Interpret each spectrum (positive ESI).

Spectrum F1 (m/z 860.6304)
297.2783 100 C19H37O2+
89.0598 29 C4H9O2+
133.0860 17
298.2816 8
87.0441 5 C4H7O2+
177.1121 4
57.0703 3
Annotation: C43H90NO15+; most likely C43H86O15 as [M+NH4]+. No structure assigned. Confidence 0.82. Observed at 8.2 min.
Chance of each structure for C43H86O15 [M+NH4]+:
  18% CCCCCCCCCCCCCCCCC(=O)OCCOCCOCCOCCOCCOCCOCCOCCOCCOCCOCCOCCOCCO (in silico)
  82% something else

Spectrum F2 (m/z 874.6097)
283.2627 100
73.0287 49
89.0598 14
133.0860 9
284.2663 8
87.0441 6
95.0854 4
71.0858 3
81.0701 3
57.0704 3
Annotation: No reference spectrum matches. No confident formula. Fragments with one fitting formula: 89.0598 C4H9O2+, 87.0441 C4H7O2+, 73.0287 C3H5O2+. Observed at 8.2 min.

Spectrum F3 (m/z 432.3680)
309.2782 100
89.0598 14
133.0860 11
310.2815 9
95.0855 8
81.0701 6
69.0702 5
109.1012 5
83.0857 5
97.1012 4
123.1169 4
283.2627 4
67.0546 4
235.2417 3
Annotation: The ion is C24H50NO5+. Much of the strong signal is not assigned to this ion. Observed at 8.2 min.

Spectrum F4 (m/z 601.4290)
601.4296 100 C31H62NaO9+ (precursor)
101.0597 14 C5H9O2+
89.0597 5
87.0442 3 C4H7O2+
71.0859 3 C5H11+
133.0859 3
143.1062 2 C8H15O2+
255.2309 2 C16H31O2+
283.2629 2 C18H35O2+
57.0704 2 C4H9+
331.1725 2 C14H28NaO7+
227.2010 2 C14H27O2+
311.2943 2 C20H39O2+
85.1013 2 C6H13+
95.0856 2 C7H11+
59.0497 2 C3H7O+
81.0701 1 C6H9+
73.0650 1 C4H9O+
67.0546 1 C5H7+
102.0628 1
171.1384 1 C10H19O2+
109.1008 1 C8H13+
Annotation: Ion formula probably C31H62NaO9+. Confidence 0.58. Observed at 8.2 min.

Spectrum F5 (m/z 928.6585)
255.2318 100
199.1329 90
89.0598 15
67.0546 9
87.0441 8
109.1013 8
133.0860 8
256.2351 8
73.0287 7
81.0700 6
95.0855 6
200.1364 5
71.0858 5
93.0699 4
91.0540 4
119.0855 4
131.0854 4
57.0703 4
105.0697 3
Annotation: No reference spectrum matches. No confident formula. Fragments with one fitting formula: 109.1013 C8H13+, 95.0855 C7H11+, 89.0598 C4H9O2+, 87.0441 C4H7O2+, 81.0700 C6H9+, 73.0287 C3H5O2+, 67.0546 C5H7+. Observed at 8.2 min.

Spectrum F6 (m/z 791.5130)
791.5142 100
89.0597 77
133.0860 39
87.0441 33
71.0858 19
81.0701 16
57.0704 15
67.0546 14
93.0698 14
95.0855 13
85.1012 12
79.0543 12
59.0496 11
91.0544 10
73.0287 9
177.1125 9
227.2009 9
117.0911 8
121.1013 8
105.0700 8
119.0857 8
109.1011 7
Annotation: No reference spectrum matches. No confident formula. Fragments with one fitting formula: 121.1013 C9H13+, 119.0857 C9H11+, 117.0911 C6H13O2+, 109.1011 C8H13+, 105.0700 C8H9+, 95.0855 C7H11+, 93.0698 C7H9+, 91.0544 C7H7+, 89.0597 C4H9O2+, 87.0441 C4H7O2+, 85.1012 C6H13+, 81.0701 C6H9+, 79.0543 C6H7+, 73.0287 C3H5O2+, 71.0858 C5H11+, 67.0546 C5H7+, 59.0496 C3H7O+, 57.0704 C4H9+. Often a marker: 89.0597 (polyethylene glycol unit); isomers are possible. Observed at 8.2 min.

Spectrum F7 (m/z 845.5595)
89.0598 100 C4H9O2+
87.0441 88 C4H7O2+
133.0859 52
95.0855 33 C7H11+
71.0858 28 C5H11+
81.0700 28 C6H9+
67.0545 24 C5H7+
93.0702 24 C7H9+
91.0541 23 C7H7+
845.5551 21 C43H82NaO14+ (precursor)
105.0700 20 C8H9+
119.0854 20 C9H11+
107.0855 18 C8H11+
283.2634 18 C18H35O2+
79.0546 17 C6H7+
109.1010 17 C8H13+
131.0858 17 C10H11+
57.0704 16 C4H9+
133.1013 16
135.1167 16 C10H15+
121.1014 16 C9H13+
177.1122 16 C8H17O4+
Annotation: Ion formula probably C43H82NaO14+. Another ion of the same compound would help confirm this. Confidence 0.61. Observed at 8.3 min.

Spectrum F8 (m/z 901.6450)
311.2940 100 C20H39O2+
89.0598 28 C4H9O2+
133.0860 16
312.2974 11
87.0442 5 C4H7O2+
177.1123 4
Annotation: Ion formula probably C46H93O16+. Confidence 0.62. Observed at 8.4 min.
Chance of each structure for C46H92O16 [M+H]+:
  49% CCCCCCCCCCCCCCCCCC(=O)OCCOCCOCCOCCOCCOCCOCCOCCOCCOCCOCCOCCOCCOCCO
  51% something else

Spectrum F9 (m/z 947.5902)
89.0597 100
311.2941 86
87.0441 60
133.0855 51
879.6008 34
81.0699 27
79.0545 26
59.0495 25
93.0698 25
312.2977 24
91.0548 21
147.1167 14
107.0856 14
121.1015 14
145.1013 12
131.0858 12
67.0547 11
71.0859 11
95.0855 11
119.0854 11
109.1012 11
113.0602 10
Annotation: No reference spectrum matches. No confident formula. Fragments with one fitting formula: 147.1167 C11H15+, 145.1013 C11H13+, 131.0858 C10H11+, 121.1015 C9H13+, 119.0854 C9H11+, 113.0602 C6H9O2+, 109.1012 C8H13+, 107.0856 C8H11+, 95.0855 C7H11+, 93.0698 C7H9+, 91.0548 C7H7+, 89.0597 C4H9O2+, 87.0441 C4H7O2+, 81.0699 C6H9+, 79.0545 C6H7+, 71.0859 C5H11+, 67.0547 C5H7+, 59.0495 C3H7O+. Often a marker: 91.0548 (benzyl or tropylium), 89.0597 (polyethylene glycol unit); isomers are possible. Observed at 8.5 min.

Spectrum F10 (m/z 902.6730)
311.2940 100 C20H39O2+
89.0598 33 C4H9O2+
312.2975 21
133.0860 19
87.0443 10 C4H7O2+
835.5752 10
95.0855 6 C7H11+
57.0704 5 C4H9+
71.0859 5 C5H11+
67.0546 5 C5H7+
177.1120 4 C8H17O4+
81.0699 4 C6H9+
121.1012 4
Annotation: Ion formula probably C46H96NO15+. This scan alone may not settle the call. Confidence 0.65. Observed at 8.5 min.

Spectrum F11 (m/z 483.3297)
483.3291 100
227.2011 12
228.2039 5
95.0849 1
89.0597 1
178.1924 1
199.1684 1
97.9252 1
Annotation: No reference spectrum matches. No confident formula. Fragments with one fitting formula: 95.0849 C7H11+, 89.0597 C4H9O2+. Observed at 8.5 min.

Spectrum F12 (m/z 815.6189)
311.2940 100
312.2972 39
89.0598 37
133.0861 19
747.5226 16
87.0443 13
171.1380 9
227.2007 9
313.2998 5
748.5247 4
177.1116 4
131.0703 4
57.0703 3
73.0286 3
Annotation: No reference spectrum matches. No confident formula. Fragments with one fitting formula: 171.1380 C10H19O2+, 89.0598 C4H9O2+, 87.0443 C4H7O2+. Often a marker: 89.0598 (polyethylene glycol unit); isomers are possible. Observed at 8.5 min.

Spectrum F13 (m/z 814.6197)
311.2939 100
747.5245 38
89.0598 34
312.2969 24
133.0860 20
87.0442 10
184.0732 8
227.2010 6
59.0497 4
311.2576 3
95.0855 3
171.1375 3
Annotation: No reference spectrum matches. No confident formula. Fragments with one fitting formula: 89.0598 C4H9O2+, 87.0442 C4H7O2+. Often a marker: 89.0598 (polyethylene glycol unit); isomers are possible. Observed at 8.5 min.

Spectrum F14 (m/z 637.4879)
311.2937 100 C20H39O2+
89.0597 14
312.2970 11
133.0859 7
Annotation: Tentatively CCCCCCCCCCCCCCCCCC(=O)OCCOCCOCCOCCOCCOCCOCCOCCO or a related isomer (C34H68O10, [M+H]+). Confidence 0.63. Observed at 8.6 min.
Chance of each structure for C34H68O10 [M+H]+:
  63% CCCCCCCCCCCCCCCCCC(=O)OCCOCCOCCOCCOCCOCCOCCOCCO
  37% something else

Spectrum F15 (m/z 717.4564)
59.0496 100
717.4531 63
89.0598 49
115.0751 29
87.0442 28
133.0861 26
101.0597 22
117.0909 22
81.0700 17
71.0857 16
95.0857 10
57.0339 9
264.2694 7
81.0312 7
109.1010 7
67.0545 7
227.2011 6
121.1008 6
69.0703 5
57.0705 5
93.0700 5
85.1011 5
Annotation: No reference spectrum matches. Formula candidates: C41H65O10+, score 0.78. Top candidate: [M+H]+ of C41H64O10. If C41H65O10+: main product ions: 227.2011 C14H27O2+, 121.1008 C9H13+, 117.0909 C6H13O2+, 115.0751 C6H11O2+, 109.1010 C8H13+, 101.0597 C5H9O2+, 95.0857 C7H11+, 93.0700 C7H9+, 87.0442 C4H7O2+, 85.1011 C6H13+, 81.0700 C6H9+, 71.0857 C5H11+, 69.0703 C5H9+, 67.0545 C5H7+, 59.0496 C3H7O+, 57.0705 C4H9+, 57.0339 C3H5O+. Observed at 8.6 min.

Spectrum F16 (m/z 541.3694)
541.3702 100 C28H54NaO8+ (precursor)
59.0496 13 C3H7O+
227.2005 2 C14H27O2+
57.0705 2 C4H9+
89.0596 2
275.1076 2
311.2934 2 C20H39O2+
392.8870 1
73.0286 1 C3H5O2+
133.0856 1
212.2435 1
71.0856 1 C5H11+
65.0669 1
85.1011 1 C6H13+
76.8917 1
Annotation: Tentatively CCCCCCCCCCCCCCCCCC(=O)OCCOCCOCCOCCOCC(=O)O or a related isomer (C28H54O8, [M+Na]+). This scan alone may not settle the call. Confidence 0.63. Observed at 8.6 min.
Chance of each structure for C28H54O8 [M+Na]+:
  63% CCCCCCCCCCCCCCCCCC(=O)OCCOCCOCCOCCOCC(=O)O
  37% something else

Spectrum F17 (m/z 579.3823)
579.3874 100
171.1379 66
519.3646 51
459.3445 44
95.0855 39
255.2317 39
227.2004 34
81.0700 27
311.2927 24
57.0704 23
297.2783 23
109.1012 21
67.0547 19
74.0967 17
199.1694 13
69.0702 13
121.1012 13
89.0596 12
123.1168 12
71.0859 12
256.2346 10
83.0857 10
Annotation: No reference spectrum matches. No confident formula. Fragments with one fitting formula: 171.1379 C10H19O2+, 123.1168 C9H15+, 121.1012 C9H13+, 109.1012 C8H13+, 95.0855 C7H11+, 89.0596 C4H9O2+, 83.0857 C6H11+, 81.0700 C6H9+, 74.0967 C4H12N+, 71.0859 C5H11+, 69.0702 C5H9+, 67.0547 C5H7+, 57.0704 C4H9+. Often a marker: 89.0596 (polyethylene glycol unit); isomers are possible. Observed at 8.7 min.

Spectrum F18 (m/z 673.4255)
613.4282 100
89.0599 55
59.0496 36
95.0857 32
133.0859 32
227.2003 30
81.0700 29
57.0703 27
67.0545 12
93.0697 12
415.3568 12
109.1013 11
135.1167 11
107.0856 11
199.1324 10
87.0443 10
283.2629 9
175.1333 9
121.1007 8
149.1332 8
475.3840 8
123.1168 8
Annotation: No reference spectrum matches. No confident formula. Fragments with one fitting formula: 135.1167 C10H15+, 123.1168 C9H15+, 121.1007 C9H13+, 109.1013 C8H13+, 107.0856 C8H11+, 95.0857 C7H11+, 93.0697 C7H9+, 89.0599 C4H9O2+, 87.0443 C4H7O2+, 81.0700 C6H9+, 67.0545 C5H7+, 59.0496 C3H7O+, 57.0703 C4H9+. Often a marker: 89.0599 (polyethylene glycol unit); isomers are possible. Observed at 8.7 min.

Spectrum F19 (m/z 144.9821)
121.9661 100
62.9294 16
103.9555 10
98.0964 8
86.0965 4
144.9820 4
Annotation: Likely inorganic or metal-containing ion. Confidence 0.80. Observed at 8.7 min.

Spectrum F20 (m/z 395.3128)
395.3121 100 C22H44NaO4+ (precursor)
227.2002 52 C14H27O2+
228.2044 12
90.9765 5
89.0598 5
133.0862 4
244.2784 3
227.0023 3
Annotation: [M+Na]+ of C22H44O4; probably 2-(2-hydroxyethoxy)ethyl octadecanoate, CCCCCCCCCCCCCCCCCC(=O)OCCOCCO or a near isomer. Another ion of the same compound would help confirm this. Confidence 0.72. Observed at 8.7 min.

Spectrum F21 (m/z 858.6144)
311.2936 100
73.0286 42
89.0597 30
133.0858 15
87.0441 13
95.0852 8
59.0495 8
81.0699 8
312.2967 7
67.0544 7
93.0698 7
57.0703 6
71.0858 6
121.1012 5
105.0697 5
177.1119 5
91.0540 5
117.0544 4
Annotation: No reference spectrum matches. No confident formula. Fragments with one fitting formula: 121.1012 C9H13+, 105.0697 C8H9+, 95.0852 C7H11+, 93.0698 C7H9+, 89.0597 C4H9O2+, 87.0441 C4H7O2+, 81.0699 C6H9+, 73.0286 C3H5O2+, 71.0858 C5H11+, 67.0544 C5H7+, 59.0495 C3H7O+, 57.0703 C4H9+. Often a marker: 89.0597 (polyethylene glycol unit); isomers are possible. Observed at 8.7 min.

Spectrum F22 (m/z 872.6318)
311.2937 100 C20H39O2+
87.0441 91 C4H7O2+
199.1692 30 C12H23O2+
227.2006 30 C14H27O2+
89.0597 16 C4H9O2+
228.2040 14
200.1724 14
312.2968 10
133.0857 9
95.0854 6 C7H11+
71.0858 6 C5H11+
57.0704 5 C4H9+
81.0700 4 C6H9+
131.0701 4 C6H11O3+
67.0546 4
121.1011 3
119.0855 3
109.1009 3
85.1013 3
93.0699 3
Annotation: Ion formula probably C44H90NO15+. Confidence 0.56. Observed at 8.8 min.
Chance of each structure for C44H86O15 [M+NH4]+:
  43% CCCCCCCCCCCCCCCCCC(=O)OCCOCCOCCOCCOCCOCCOCCOCCOCCOCCOCCOCCOC(C)=O
  57% something else

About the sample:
Organism or sample type: Homo sapiens
Mass spectrometer: Q Exactive
Study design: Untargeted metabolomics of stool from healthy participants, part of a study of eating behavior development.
Clinical group: healthy
Material: stool
Extract: ethanol-water (9:1)
Method: C18 RP-UHPLC, Q Exactive, positive mode
Project: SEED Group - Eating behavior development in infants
Tags: Metabolomics
Accession: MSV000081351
